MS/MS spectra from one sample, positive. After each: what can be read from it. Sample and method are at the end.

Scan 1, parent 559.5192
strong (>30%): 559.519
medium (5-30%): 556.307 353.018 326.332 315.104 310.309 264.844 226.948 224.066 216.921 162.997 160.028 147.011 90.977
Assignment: Tentative composition C34H68N2NaO2+. Another ion of the same compound would help confirm this. Retention time: 678 s.

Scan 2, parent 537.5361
strong (>30%): 282.277 [C18H36NO+]
medium (5-30%): 299.303 285.299 284.291 283.282 281.295 [C18H37N2+] 269.876 254.250 243.050 242.239 186.177 162.998 106.070 101.858
Assignment: Tentative composition C34H69N2O2+. Retention time: 680 s.
Ranked candidates for C34H68N2O2 [M+H]+: N-[2-(hexadecanoylamino)ethyl]hexadecanamide, CCCCCCCCCCCCCCCC(=O)NCCNC(=O)CCCCCCCCCCCCCCC (0.29); something else (0.71)

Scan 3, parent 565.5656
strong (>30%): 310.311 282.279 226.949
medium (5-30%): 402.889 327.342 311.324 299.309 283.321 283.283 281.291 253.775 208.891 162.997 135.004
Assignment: Tentative composition C36H73N2O2+. Much of the strong signal is not assigned to this ion. Retention time: 702 s.

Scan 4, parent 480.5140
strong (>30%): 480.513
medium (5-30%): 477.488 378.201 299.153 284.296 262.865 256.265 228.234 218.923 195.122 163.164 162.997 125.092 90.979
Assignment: Tentative composition C32H66NO+. Retention time: 704 s.

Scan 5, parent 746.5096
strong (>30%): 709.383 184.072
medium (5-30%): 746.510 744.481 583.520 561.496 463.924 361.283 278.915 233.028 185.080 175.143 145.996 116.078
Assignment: Tentative composition C43H73NO7P+. Retention time: 705 s.

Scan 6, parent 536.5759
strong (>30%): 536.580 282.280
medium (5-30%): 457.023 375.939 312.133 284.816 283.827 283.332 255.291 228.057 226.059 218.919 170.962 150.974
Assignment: Tentative composition C36H74NO+. Much of the strong signal is not assigned to this ion. Retention time: 732 s.

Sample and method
Acquired on: maXis
Study design: Cross-sectional and some longitudinal sputum samples from adult patients were profiled by untargeted LC-MS/MS to relate sputum metabolome to disease severity and microbiome. Samples were extracted with ethyl acetate/methanol and with ethanol.
Run details: method: C18 reversed-phase, positive ESI, maXis qTOF; run type: blank
Dataset: Cross Sectional CF Sputum Samples
MassIVE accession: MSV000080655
